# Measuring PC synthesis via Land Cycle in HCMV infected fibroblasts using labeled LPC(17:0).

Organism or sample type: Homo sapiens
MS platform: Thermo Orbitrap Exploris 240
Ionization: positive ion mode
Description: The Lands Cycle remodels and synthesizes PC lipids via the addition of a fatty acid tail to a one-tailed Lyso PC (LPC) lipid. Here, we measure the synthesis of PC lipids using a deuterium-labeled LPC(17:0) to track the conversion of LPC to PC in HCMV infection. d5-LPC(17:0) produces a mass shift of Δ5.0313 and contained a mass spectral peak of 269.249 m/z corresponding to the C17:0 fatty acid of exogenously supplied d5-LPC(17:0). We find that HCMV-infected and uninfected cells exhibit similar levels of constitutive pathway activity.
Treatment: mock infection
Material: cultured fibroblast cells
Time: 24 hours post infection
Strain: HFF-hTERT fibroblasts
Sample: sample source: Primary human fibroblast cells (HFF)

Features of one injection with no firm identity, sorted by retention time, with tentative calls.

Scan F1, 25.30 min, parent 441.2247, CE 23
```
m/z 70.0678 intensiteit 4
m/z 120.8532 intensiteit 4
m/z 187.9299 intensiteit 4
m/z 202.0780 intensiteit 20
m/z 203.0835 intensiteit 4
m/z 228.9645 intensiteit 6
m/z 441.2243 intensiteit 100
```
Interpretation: Ion formula C24H34NaO6+; adduct and structure open. This scan alone may not settle the call.

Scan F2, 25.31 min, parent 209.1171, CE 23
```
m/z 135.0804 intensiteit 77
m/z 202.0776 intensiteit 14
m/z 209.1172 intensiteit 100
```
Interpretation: Ion formula probably C12H17O3+.
Peaks: m/z 135.0804 C9H11O+ | m/z 209.1172 C12H17O3+ (precursor)
Possible structures for C12H16O3 [M+H]+ (probability): ethyl 2-(4-methoxyphenyl)propanoate, CCOC(=O)C(C)c1ccc(OC)cc1 12% | not listed 88%

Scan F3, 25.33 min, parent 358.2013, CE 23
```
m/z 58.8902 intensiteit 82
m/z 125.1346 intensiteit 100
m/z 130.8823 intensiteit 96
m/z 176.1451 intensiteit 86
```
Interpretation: Ion formula probably C21H28NO4+. This scan alone may not settle the call. Some main peaks are unassigned, so the spectrum may be mixed.

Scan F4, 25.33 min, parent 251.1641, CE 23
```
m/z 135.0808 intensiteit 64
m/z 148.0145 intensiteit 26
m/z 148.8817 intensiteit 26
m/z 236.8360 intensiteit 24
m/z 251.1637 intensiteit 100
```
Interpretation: Ion formula probably C15H23O3+.

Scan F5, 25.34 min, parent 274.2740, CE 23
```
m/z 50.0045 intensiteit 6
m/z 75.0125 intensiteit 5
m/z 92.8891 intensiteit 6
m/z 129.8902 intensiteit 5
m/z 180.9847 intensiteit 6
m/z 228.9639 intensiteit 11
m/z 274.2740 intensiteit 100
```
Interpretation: Ion formula probably C16H36NO2+.

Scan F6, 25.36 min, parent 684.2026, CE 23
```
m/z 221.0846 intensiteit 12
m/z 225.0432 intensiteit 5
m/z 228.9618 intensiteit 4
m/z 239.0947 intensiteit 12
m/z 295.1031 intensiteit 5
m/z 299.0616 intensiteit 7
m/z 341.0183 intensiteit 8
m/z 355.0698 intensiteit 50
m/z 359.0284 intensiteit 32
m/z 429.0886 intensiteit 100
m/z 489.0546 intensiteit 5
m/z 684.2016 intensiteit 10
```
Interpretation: Reads as siloxane background ion.

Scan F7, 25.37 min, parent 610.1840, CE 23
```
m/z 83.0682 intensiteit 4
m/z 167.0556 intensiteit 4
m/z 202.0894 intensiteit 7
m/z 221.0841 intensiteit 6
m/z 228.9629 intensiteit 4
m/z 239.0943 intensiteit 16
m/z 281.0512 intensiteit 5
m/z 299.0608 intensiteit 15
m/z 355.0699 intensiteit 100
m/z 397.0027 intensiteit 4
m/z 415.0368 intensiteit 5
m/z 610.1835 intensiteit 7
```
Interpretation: Reads as siloxane background ion.

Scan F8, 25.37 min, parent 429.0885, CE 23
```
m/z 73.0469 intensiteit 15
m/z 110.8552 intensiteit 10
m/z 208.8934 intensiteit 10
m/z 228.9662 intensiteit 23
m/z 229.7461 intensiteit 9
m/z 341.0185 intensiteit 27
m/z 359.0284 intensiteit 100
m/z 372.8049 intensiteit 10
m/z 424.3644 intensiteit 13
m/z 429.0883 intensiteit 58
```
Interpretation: Reads as siloxane background ion.

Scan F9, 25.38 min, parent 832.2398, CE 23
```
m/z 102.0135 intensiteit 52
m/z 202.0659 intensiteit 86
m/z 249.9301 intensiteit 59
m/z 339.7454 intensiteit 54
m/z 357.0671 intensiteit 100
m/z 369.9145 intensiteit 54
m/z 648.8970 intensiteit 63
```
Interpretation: Reads as siloxane background ion. This scan alone may not settle the call.

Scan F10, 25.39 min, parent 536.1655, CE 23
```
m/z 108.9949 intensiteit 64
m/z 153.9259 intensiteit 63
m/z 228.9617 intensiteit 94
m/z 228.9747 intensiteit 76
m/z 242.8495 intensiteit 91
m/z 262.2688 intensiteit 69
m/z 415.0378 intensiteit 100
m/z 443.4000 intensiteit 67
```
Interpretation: Reads as siloxane background ion. This scan alone may not settle the call.

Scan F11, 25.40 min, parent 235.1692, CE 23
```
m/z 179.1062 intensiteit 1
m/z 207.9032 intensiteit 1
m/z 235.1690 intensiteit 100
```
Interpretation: Ion formula C15H23O2+; adduct and structure open. This scan alone may not settle the call.
Peaks: m/z 179.1062 C11H15O2+ | m/z 235.1690 C15H23O2+ (precursor)

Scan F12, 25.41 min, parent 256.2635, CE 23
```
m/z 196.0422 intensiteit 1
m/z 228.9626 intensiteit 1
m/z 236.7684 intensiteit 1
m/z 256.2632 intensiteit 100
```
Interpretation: Ion formula probably C16H34NO+.

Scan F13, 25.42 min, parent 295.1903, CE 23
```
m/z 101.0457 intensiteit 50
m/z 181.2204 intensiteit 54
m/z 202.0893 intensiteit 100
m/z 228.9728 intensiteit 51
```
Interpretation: Ion formula probably C17H27O4+. This scan alone may not settle the call. Some main peaks are unassigned, so the spectrum may be mixed.

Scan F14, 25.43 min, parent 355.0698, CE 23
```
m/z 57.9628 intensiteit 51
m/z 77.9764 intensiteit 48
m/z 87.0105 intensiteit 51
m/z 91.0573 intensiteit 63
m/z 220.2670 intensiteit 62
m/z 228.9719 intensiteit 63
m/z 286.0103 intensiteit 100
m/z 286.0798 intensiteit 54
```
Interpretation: Reads as siloxane background ion. This scan alone may not settle the call.

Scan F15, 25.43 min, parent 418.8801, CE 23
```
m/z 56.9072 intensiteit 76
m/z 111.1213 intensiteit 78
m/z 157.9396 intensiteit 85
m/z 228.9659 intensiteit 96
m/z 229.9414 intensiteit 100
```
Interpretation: Reads as inorganic or metal-containing ion. The spectrum may be mixed.

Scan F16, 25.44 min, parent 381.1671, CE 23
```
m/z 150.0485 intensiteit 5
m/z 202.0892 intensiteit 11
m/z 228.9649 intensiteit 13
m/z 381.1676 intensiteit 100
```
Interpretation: Ion formula probably C21H26NaO5+. Another ion of the same compound would help confirm this.

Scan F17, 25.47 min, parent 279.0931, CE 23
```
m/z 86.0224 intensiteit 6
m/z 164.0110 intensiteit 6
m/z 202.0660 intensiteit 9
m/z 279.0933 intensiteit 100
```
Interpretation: [M+H]+ of C8H14N4O7; best candidate, uncertain: Diazolidinyl urea, O=C1C(N(CO)C(=O)NCO)N(CO)C(=O)N1CO.
Peaks: m/z 202.0660 C3H12N3O7+ | m/z 279.0933 C8H15N4O7+ (precursor)
Possible structures for C8H14N4O7 [M+H]+ (probability): Diazolidinyl urea, O=C1C(N(CO)C(=O)NCO)N(CO)C(=O)N1CO 54% | not listed 46%

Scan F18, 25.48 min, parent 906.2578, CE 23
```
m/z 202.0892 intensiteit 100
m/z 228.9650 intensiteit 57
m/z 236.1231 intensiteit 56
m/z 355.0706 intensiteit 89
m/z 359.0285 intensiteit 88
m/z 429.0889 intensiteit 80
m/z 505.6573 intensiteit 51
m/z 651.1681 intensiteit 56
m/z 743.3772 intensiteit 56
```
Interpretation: Reads as siloxane background ion. This scan alone may not settle the call.

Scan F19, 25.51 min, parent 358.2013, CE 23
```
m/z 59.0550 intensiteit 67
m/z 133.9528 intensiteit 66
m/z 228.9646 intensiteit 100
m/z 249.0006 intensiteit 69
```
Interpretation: Ion formula probably C21H28NO4+. Another ion of the same compound would help confirm this. Some main peaks are unassigned, so the spectrum may be mixed.

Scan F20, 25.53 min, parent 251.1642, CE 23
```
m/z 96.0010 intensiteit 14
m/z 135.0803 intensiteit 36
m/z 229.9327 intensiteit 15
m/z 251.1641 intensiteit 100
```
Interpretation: Ion formula probably C15H23O3+.
Peaks: m/z 135.0803 C9H11O+ | m/z 251.1641 C15H23O3+ (precursor)

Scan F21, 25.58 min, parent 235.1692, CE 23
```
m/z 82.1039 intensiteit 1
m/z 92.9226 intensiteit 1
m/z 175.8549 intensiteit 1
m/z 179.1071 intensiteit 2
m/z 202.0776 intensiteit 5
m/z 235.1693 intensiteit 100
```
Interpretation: Ion formula probably C15H23O2+.

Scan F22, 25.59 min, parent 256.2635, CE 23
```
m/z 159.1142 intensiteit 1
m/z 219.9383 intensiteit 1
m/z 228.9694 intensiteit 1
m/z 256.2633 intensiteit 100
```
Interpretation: Ion formula probably C16H34NO+.

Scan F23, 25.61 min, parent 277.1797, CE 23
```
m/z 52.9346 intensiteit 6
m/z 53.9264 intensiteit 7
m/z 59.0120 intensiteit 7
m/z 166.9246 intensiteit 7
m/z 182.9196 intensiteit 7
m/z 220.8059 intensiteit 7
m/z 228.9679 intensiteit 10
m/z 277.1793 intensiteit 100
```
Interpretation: Ion formula probably C17H25O3+.

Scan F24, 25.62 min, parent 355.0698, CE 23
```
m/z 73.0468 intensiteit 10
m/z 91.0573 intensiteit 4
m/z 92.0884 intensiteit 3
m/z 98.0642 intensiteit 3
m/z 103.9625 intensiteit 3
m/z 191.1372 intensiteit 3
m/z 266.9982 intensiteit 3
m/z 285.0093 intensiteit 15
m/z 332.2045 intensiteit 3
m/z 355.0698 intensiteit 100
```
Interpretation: Reads as siloxane background ion.

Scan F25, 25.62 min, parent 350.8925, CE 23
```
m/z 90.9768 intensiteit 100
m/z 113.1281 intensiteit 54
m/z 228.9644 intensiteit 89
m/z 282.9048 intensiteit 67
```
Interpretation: Reads as inorganic or metal-containing ion. This scan alone may not settle the call.

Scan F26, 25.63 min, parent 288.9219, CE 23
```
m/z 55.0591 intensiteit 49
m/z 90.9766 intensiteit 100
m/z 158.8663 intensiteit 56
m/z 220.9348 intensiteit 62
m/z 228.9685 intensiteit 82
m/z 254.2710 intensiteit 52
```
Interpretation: Reads as inorganic or metal-containing ion.

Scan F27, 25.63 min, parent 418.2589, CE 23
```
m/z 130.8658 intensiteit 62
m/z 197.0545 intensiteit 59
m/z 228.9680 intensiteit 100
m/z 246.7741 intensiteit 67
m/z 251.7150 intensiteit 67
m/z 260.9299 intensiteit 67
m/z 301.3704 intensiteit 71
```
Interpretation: Ion formula probably C24H36NO5+. Another ion of the same compound would help confirm this. Some main peaks are unassigned, so the spectrum may be mixed.

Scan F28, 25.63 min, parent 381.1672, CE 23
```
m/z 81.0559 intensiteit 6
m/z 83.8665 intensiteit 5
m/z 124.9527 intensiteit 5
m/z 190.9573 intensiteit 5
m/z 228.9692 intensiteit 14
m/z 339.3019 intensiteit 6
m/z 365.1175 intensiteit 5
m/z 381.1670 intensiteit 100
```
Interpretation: Ion formula probably C21H26NaO5+. Another ion of the same compound would help confirm this.

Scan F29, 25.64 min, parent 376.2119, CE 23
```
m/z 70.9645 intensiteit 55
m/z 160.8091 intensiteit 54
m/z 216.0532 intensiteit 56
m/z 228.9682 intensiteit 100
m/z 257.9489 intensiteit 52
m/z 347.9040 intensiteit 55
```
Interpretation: Ion formula probably C21H30NO5+. This scan alone may not settle the call. Some main peaks are unassigned, so the spectrum may be mixed.
